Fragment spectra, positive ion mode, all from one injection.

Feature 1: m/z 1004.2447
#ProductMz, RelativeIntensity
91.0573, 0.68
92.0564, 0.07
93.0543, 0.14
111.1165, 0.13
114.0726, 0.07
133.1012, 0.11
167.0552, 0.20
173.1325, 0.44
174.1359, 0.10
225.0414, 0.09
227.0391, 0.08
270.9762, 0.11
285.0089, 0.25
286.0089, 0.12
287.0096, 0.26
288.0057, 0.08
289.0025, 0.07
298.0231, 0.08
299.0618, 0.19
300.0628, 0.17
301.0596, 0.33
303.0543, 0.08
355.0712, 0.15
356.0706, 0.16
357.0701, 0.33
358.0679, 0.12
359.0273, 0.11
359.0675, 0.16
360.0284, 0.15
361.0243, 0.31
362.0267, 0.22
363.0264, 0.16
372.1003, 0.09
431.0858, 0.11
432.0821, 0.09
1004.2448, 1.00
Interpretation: Fragments with one fitting formula: 173.1325 C13H17+, 133.1012 C10H13+, 111.1165 C8H15+, 93.0543 C3H9O3+. It comes off at 12.4 min.

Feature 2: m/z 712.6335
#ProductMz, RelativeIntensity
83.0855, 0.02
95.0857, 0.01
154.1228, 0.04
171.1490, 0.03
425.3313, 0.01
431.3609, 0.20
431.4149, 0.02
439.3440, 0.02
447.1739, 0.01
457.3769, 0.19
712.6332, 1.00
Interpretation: Fragments with one fitting formula: 171.1490 C9H19N2O+, 154.1228 C9H16NO+, 95.0857 C7H11+, 83.0855 C6H11+. It comes off at 12.5 min.

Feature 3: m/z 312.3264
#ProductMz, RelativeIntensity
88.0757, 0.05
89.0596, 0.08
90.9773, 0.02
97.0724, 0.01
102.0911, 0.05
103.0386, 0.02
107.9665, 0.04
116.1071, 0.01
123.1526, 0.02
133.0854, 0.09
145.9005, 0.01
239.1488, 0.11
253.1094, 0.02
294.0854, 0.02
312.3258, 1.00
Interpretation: Ion C20H42NO+, likely [M+H]+ of C20H41NO; structure open. It comes off at 12.5 min.

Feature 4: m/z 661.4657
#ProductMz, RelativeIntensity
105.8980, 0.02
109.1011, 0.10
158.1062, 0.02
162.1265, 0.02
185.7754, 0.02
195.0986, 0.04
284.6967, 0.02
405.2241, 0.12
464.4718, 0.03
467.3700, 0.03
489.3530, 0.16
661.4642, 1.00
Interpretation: The ion is C37H66NaO8+. Likely class: Glycerolipids. A better scan would help confirm this. (p = 0.96). It comes off at 12.6 min.
Annotated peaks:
661.4642 C37H66NaO8+ precursor
467.3700 C26H52NaO5+ loss of C11H14O3
405.2241 C21H34NaO6+
195.0986 C9H16NaO3+
109.1011 C8H13+

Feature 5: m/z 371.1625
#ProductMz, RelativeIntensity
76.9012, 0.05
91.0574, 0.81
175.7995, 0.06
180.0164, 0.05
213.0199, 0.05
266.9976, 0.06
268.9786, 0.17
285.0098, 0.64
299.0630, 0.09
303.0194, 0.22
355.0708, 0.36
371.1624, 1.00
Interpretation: Reads as siloxane background ion. (p = 0.95). It comes off at 12.7 min.

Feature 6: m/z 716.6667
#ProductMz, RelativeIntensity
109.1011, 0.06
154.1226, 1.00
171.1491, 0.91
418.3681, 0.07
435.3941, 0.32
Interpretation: Tentative formulas, best first: C45H86N3O3+ (score 0.42, explains 100%). Fragments with one fitting formula: 171.1491 C9H19N2O+, 154.1226 C9H16NO+, 109.1011 C8H13+. It comes off at 12.7 min.

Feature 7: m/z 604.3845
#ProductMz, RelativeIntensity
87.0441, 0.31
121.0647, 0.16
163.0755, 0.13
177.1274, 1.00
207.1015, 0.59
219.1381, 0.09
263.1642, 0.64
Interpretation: Likely Cc1cc(CCC(=O)OCCOCCOCCOC(=O)CCc2cc(C)c(O)c(C(C)(C)C)c2)cc(C(C)(C)C)c1O (C34H50O8, [M+NH4]+). Likely class: Benzene and substituted derivatives. (p = 0.85). It comes off at 12.8 min.
Candidates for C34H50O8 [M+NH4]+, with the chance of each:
Cc1cc(CCC(=O)OCCOCCOCCOC(=O)CCc2cc(C)c(O)c(C(C)(C)C)c2)cc(C(C)(C)C)c1O: 0.85
none of these: 0.15
Annotated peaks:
263.1642 C16H23O3+ from *CCOC(=O)CCc1cc(C)c(O)c(C(C)(C)C)c1
219.1381 C14H19O2+ from *C(=O)CCc1cc(C)c(O)c(C(C)(C)C)c1
207.1015 C12H15O3+
177.1274 C12H17O+ from *Cc1cc(C)c(O)c(C(C)(C)C)c1
163.0755 C10H11O2+
121.0647 C8H9O+
87.0441 C4H7O2+

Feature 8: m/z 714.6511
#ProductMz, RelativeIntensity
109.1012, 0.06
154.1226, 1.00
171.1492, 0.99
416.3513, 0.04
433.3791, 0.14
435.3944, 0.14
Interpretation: Tentative formulas, best first: C45H84N3O3+ (score 0.54, explains 96%). If right, neutral C45H83N3O3, [M+H]+. Under C45H84N3O3+: main product ions: 435.3944 C27H51N2O2+, 433.3791 C27H49N2O2+, 416.3513 C27H46NO2+, 171.1492 C9H19N2O+, 154.1226 C9H16NO+, 109.1012 C8H13+. It comes off at 12.8 min.

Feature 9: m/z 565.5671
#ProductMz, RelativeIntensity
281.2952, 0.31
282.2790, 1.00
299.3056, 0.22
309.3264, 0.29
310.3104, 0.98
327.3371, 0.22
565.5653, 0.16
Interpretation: Likely N-[2-(hexadecanoylamino)ethyl]octadecanamide, CCCCCCCCCCCCCCCCCC(=O)NCCNC(=O)CCCCCCCCCCCCCCC or a close isomer (C36H72N2O2, [M+H]+). Likely class: Fatty Acyls. (p = 0.73). It comes off at 12.9 min.
Candidates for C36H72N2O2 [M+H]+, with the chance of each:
N-[2-(hexadecanoylamino)ethyl]octadecanamide, CCCCCCCCCCCCCCCCCC(=O)NCCNC(=O)CCCCCCCCCCCCCCC: 0.73
none of these: 0.27
Annotated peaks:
565.5653 C36H73N2O2+ precursor
327.3371 C20H43N2O+
310.3104 C20H40NO+
309.3264 C20H41N2+
299.3056 C18H39N2O+
282.2790 C18H36NO+
281.2952 C18H37N2+

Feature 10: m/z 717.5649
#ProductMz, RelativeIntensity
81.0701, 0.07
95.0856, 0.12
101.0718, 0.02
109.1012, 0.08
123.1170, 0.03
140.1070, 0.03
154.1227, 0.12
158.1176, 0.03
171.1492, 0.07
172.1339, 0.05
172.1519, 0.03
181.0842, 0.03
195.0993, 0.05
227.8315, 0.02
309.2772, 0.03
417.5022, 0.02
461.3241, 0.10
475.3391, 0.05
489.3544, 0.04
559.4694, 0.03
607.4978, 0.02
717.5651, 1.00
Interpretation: Ion formula probably C42H78NaO7+. (p = 0.81). It comes off at 13.0 min.
Annotated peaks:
717.5651 C42H78NaO7+ precursor
559.4694 C34H64NaO4+ loss of C8H14O3
489.3544 C28H50NaO5+
475.3391 C27H48NaO5+
461.3241 C26H46NaO5+
309.2772 C18H38NaO2+
195.0993 C9H16NaO3+
181.0842 C8H14NaO3+
123.1170 C9H15+
109.1012 C8H13+
95.0856 C7H11+
81.0701 C6H9+

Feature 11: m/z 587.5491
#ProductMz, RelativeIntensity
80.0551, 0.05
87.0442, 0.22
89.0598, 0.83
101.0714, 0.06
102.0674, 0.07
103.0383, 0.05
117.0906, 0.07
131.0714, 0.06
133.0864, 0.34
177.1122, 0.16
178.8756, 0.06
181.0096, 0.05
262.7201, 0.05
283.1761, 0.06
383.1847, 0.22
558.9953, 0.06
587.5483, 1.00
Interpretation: Fragments with one fitting formula: 133.0864 C6H13O3+, 101.0714 C4H9N2O+, 89.0598 C4H9O2+, 87.0442 C4H7O2+. It comes off at 13.1 min.

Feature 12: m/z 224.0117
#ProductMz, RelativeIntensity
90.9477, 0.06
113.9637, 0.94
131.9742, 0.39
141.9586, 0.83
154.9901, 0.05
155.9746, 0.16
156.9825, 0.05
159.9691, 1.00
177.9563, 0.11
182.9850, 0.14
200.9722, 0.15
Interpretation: Reads as inorganic or metal-containing ion. (p = 0.80). It comes off at 13.2 min.

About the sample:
Instrument: Q Exactive
Study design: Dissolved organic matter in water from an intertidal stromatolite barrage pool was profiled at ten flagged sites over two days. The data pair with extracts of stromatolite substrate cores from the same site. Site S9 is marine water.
Run type: blank
Method: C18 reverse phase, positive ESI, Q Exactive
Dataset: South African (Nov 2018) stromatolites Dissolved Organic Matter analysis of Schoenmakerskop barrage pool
